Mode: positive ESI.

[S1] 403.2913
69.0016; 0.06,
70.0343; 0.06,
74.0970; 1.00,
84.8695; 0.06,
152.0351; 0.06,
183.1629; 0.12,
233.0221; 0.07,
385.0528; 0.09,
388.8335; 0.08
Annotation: Small ions: 74.0970 C4H12N+. Tentative formulas, best first: C19H39N4O5+ (score 0.09, explains 32%). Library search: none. Retention 65 s.

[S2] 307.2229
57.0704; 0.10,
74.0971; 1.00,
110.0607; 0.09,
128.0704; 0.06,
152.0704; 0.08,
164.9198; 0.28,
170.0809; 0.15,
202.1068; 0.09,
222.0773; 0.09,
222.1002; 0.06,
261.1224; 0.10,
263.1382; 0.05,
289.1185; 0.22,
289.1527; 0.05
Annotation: Small ions: 74.0971 C4H12N+, 57.0704 C4H9+. Formula: undetermined. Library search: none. Retention 66 s.

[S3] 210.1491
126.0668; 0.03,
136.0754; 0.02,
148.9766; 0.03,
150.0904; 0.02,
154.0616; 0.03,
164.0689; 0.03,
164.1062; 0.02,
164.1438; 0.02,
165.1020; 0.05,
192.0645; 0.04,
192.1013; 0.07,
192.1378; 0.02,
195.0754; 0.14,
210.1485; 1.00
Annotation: Composition C12H20NO2+; not identified further. A better scan would help confirm this. Retention 67 s.

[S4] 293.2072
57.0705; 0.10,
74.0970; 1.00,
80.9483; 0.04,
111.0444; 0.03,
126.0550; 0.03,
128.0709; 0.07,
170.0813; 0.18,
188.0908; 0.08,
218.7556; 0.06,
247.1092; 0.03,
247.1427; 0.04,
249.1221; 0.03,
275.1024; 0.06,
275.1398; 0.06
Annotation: Best ion formula, uncertain: C13H29N2O5+. This ion alone may not settle the call. Retention 68 s.
Peak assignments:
- m/z 57.0705 C4H9+
- m/z 74.0970 C4H12N+
- m/z 128.0709 C6H10NO2+

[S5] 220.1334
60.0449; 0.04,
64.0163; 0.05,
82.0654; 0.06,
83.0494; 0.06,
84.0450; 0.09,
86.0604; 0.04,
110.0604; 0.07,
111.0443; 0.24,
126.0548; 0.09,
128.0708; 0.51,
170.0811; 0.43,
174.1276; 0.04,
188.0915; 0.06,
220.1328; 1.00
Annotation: Ion C13H18NO2+, likely [M+H]+ of C13H17NO2; structure open. Retention 69 s.
Peak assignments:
- m/z 60.0449 C2H6NO+
- m/z 82.0654 C5H8N+
- m/z 83.0494 C5H7O+
- m/z 84.0450 C4H6NO+
- m/z 86.0604 C4H8NO+
- m/z 110.0604 C6H8NO+
- m/z 111.0443 C6H7O2+
- m/z 126.0548 C6H8NO2+
- m/z 128.0708 C6H10NO2+
- m/z 174.1276 C12H16N+
- m/z 220.1328 C13H18NO2+ precursor

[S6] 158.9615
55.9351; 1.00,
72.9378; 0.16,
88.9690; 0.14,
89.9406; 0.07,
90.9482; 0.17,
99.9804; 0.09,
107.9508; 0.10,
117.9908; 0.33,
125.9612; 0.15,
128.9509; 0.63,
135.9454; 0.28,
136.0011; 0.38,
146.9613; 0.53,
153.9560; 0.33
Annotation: Reads as inorganic or metal-containing ion. Retention 70 s.

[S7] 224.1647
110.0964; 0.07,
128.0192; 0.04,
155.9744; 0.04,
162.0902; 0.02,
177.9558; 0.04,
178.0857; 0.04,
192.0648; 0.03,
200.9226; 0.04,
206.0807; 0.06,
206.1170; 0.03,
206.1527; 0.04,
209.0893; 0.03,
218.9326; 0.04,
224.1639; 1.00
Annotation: Best ion formula, uncertain: C13H22NO2+. A better scan would help confirm this. Retention 70 s.

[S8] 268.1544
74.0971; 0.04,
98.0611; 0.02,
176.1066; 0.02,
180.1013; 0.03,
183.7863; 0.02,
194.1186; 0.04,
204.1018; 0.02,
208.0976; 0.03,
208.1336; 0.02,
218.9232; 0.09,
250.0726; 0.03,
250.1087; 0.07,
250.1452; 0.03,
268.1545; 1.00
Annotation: Composition C14H22NO4+; not identified further. A better scan would help confirm this. Retention 71 s.
Peak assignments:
- m/z 74.0971 C4H12N+
- m/z 98.0611 C5H8NO+
- m/z 176.1066 C11H14NO+
- m/z 194.1186 C11H16NO2+
- m/z 204.1018 C12H14NO2+
- m/z 208.0976 C11H14NO3+
- m/z 208.1336 C12H18NO2+
- m/z 250.1452 C14H20NO3+
- m/z 268.1545 C14H22NO4+ precursor

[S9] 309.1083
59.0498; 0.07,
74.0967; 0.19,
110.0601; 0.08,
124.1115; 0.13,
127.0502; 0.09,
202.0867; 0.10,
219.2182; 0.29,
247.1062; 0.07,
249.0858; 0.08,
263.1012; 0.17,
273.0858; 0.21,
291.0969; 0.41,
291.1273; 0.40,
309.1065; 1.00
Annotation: Small ions: 127.0502 C5H7N2O2+, 110.0601 C6H8NO+, 74.0967 C4H12N+, 59.0498 C3H7O+. Formula: undetermined. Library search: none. Retention 72 s.

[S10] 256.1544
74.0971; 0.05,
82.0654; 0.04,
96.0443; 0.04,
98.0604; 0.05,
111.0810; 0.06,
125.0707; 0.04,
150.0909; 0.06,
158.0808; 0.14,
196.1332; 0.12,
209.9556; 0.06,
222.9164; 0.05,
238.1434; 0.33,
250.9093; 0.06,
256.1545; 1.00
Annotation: Best ion formula, uncertain: C13H22NO4+. Retention 73 s.
Candidates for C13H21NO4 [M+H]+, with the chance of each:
- CCC(CC(=O)O)N1C(=O)CC(C)(C(C)C)C1=O (12%)
- none of these (88%)
Peak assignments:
- m/z 74.0971 C4H12N+
- m/z 82.0654 C5H8N+
- m/z 96.0443 C5H6NO+
- m/z 98.0604 C5H8NO+
- m/z 111.0810 C7H11O+
- m/z 150.0909 C9H12NO+
- m/z 158.0808 C7H12NO3+
- m/z 196.1332 C11H18NO2+
- m/z 238.1434 C13H20NO3+
- m/z 256.1545 C13H22NO4+ precursor

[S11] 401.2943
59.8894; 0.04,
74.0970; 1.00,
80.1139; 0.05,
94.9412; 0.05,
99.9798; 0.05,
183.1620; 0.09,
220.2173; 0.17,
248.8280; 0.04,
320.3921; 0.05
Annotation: Small ions: 74.0970 C4H12N+. Tentative formulas, best first: C28H37N2+ (score 0.09, explains 33%). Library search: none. Retention 74 s.

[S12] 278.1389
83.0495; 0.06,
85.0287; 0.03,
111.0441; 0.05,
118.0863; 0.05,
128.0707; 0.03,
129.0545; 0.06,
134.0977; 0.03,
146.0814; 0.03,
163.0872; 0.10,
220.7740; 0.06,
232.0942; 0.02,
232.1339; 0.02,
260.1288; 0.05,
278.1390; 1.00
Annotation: Composition C15H20NO4+; not identified further. Retention 74 s.
Peak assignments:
- m/z 83.0495 C5H7O+
- m/z 85.0287 C4H5O2+
- m/z 111.0441 C6H7O2+
- m/z 118.0863 C5H12NO2+
- m/z 128.0707 C6H10NO2+
- m/z 129.0545 C6H9O3+
- m/z 134.0977 C9H12N+
- m/z 146.0814 C6H12NO3+
- m/z 232.1339 C14H18NO2+
- m/z 260.1288 C15H18NO3+
- m/z 278.1390 C15H20NO4+ precursor

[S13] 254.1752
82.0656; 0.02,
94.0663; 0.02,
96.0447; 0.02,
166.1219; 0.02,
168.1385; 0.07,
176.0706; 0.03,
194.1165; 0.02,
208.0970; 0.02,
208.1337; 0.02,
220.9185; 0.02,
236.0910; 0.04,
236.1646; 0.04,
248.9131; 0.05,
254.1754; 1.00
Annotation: Ion C14H24NO3+, likely [M+H]+ of C14H23NO3; structure open. Retention 74 s.

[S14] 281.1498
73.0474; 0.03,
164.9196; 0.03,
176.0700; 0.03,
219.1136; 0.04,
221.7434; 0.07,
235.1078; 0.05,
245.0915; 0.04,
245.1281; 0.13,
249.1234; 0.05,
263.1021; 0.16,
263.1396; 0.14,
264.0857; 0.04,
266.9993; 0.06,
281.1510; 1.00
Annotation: Composition C14H21N2O4+; not identified further. A better scan would help confirm this. Retention 75 s.

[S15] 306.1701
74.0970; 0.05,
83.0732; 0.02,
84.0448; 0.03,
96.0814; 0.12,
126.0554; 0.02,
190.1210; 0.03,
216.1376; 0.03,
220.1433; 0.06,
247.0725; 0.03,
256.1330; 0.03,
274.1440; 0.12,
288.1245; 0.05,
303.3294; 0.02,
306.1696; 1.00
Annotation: Ion C17H24NO4+, likely [M+H]+ of C17H23NO4; structure open. Retention 77 s.
Peak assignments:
- m/z 74.0970 C4H12N+
- m/z 84.0448 C4H6NO+
- m/z 96.0814 C6H10N+
- m/z 126.0554 C6H8NO2+
- m/z 256.1330 C16H18NO2+
- m/z 274.1440 C16H20NO3+
- m/z 306.1696 C17H24NO4+ precursor

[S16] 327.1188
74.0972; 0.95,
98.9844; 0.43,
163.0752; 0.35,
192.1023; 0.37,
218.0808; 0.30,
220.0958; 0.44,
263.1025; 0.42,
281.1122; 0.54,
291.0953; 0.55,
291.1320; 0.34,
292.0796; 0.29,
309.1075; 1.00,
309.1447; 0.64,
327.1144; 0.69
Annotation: Best ion formula, uncertain: C14H19N2O7+. Retention 77 s.

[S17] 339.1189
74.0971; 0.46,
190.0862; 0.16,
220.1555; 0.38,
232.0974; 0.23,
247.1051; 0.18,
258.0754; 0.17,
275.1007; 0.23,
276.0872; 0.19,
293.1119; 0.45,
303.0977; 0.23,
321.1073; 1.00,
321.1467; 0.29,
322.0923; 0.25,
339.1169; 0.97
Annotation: Losses from the precursor: NH3 to 322.0923, 2 H2O to 303.0977. Small ions: 74.0971 C4H12N+. Formula: undetermined. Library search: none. Retention 79 s.

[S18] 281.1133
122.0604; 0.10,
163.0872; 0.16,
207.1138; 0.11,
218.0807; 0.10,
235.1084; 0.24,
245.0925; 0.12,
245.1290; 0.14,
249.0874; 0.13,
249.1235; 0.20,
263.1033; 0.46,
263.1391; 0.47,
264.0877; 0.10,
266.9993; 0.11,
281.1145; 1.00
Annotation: Ion C13H17N2O5+, likely [M+H]+ of C13H16N2O5; structure open. Retention 79 s.
Peak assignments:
- m/z 122.0604 C7H8NO+
- m/z 163.0872 C9H11N2O+
- m/z 207.1138 C11H15N2O2+
- m/z 235.1084 C12H15N2O3+
- m/z 245.0925 C13H13N2O3+
- m/z 249.0874 C12H13N2O4+
- m/z 263.1033 C13H15N2O4+
- m/z 264.0877 C13H14NO5+
- m/z 281.1145 C13H17N2O5+ precursor

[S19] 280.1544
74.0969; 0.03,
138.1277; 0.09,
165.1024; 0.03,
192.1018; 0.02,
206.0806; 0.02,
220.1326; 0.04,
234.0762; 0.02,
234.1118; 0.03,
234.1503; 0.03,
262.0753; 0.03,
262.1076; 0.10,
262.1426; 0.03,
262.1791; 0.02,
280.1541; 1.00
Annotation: Best ion formula, uncertain: C15H22NO4+. Retention 79 s.

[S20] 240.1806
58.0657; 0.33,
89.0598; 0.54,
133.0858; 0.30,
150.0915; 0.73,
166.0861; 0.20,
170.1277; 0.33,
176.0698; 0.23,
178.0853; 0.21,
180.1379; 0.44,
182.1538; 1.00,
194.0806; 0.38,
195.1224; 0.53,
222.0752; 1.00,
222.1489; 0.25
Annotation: Best ion formula, uncertain: C10H26NO5+. Retention 80 s.

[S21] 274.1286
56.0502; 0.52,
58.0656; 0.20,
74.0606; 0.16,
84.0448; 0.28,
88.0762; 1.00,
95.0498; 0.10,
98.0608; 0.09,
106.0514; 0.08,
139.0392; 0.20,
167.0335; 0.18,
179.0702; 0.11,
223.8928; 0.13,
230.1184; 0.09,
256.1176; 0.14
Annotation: Best ion formula, uncertain: C12H20NO6+. Retention 81 s.
Peak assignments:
- m/z 56.0502 C3H6N+
- m/z 58.0656 C3H8N+
- m/z 74.0606 C3H8NO+
- m/z 84.0448 C4H6NO+
- m/z 88.0762 C4H10NO+
- m/z 95.0498 C6H7O+
- m/z 98.0608 C5H8NO+
- m/z 139.0392 C7H7O3+
- m/z 179.0702 C10H11O3+

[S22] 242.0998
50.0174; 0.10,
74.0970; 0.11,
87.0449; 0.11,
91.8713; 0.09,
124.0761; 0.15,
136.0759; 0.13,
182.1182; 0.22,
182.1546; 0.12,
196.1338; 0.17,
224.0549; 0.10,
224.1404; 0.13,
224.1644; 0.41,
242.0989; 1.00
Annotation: Composition C9H17NNaO5+; not identified further. This ion alone may not settle the call. Retention 82 s.

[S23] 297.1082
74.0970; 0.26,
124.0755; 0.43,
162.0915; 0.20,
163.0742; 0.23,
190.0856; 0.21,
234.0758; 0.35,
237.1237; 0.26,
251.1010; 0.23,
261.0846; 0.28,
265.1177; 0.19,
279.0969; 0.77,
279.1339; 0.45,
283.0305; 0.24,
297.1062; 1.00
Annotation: Best ion formula, uncertain: C13H17N2O6+. Retention 84 s.

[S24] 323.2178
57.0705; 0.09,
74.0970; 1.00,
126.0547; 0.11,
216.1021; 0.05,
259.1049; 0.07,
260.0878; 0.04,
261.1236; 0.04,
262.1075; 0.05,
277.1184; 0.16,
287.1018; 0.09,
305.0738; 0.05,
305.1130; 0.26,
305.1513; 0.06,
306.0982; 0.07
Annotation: Small ions: 74.0970 C4H12N+, 57.0705 C4H9+. Formula: undetermined. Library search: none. Retention 85 s.

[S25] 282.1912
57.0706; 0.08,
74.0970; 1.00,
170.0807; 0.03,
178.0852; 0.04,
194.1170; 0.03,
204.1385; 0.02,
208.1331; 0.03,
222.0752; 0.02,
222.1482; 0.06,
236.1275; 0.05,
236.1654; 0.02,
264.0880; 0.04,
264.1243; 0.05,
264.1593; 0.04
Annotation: Best ion formula, uncertain: C12H28NO6+. This spectrum alone may not be enough to confirm it. Retention 85 s.
Peak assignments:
- m/z 57.0706 C4H9+

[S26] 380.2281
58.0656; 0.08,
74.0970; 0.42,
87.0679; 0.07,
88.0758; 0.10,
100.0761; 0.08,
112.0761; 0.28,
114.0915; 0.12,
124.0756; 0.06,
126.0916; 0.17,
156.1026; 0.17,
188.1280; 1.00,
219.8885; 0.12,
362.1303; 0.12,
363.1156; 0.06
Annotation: Best ion formula, uncertain: C17H34NO8+. This spectrum alone may not be enough to confirm it. Retention 85 s.
Peak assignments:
- m/z 156.1026 C8H14NO2+
- m/z 188.1280 C9H18NO3+

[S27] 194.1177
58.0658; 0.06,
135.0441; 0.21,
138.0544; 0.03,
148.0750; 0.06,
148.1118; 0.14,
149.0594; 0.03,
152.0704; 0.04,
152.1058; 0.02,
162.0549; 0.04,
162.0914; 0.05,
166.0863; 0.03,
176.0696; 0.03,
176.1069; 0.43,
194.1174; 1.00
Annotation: Ion C11H16NO2+, likely [M+H]+ of C11H15NO2; structure open. Retention 86 s.
Peak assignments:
- m/z 58.0658 C3H8N+
- m/z 135.0441 C8H7O2+
- m/z 138.0544 C7H8NO2+
- m/z 148.1118 C10H14N+
- m/z 149.0594 C9H9O2+
- m/z 152.0704 C8H10NO2+
- m/z 162.0914 C10H12NO+
- m/z 166.0863 C9H12NO2+
- m/z 176.1069 C11H14NO+
- m/z 194.1174 C11H16NO2+ precursor

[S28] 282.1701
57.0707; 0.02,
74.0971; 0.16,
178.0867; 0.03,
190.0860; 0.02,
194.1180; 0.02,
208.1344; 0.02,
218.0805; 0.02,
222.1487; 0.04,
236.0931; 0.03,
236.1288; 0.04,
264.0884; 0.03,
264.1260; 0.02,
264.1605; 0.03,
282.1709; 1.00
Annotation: Ion C15H24NO4+, likely [M+H]+ of C15H23NO4; structure open. Retention 87 s.
Peak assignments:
- m/z 57.0707 C4H9+
- m/z 74.0971 C4H12N+
- m/z 178.0867 C10H12NO2+
- m/z 194.1180 C11H16NO2+
- m/z 208.1344 C12H18NO2+
- m/z 222.1487 C13H20NO2+
- m/z 236.1288 C13H18NO3+
- m/z 264.1605 C15H22NO3+
- m/z 282.1709 C15H24NO4+ precursor

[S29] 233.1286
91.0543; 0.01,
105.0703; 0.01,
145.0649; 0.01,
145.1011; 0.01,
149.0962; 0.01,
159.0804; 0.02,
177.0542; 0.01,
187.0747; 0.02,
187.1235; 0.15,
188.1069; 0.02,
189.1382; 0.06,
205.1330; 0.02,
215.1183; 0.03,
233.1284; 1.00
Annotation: Ion C13H17N2O2+, likely [M+H]+ of C13H16N2O2; structure open. Retention 88 s.
Peak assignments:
- m/z 91.0543 C7H7+
- m/z 105.0703 C8H9+
- m/z 145.0649 C10H9O+
- m/z 145.1011 C11H13+
- m/z 149.0962 C10H13O+
- m/z 159.0804 C11H11O+
- m/z 187.1235 C12H15N2+
- m/z 188.1069 C12H14NO+
- m/z 189.1382 C12H17N2+
- m/z 215.1183 C13H15N2O+
- m/z 233.1284 C13H17N2O2+ precursor

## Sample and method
Source given for the study: environmental samples
Acquired on: Q Exactive
Study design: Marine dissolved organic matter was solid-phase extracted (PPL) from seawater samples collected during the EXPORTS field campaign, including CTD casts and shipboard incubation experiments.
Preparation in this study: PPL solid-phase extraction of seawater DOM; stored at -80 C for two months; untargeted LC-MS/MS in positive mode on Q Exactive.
This injection: method: LC-MS/MS positive mode, Q Exactive; material: seawater dissolved organic matter (PPL extract); setting: CTD cast seawater
Title: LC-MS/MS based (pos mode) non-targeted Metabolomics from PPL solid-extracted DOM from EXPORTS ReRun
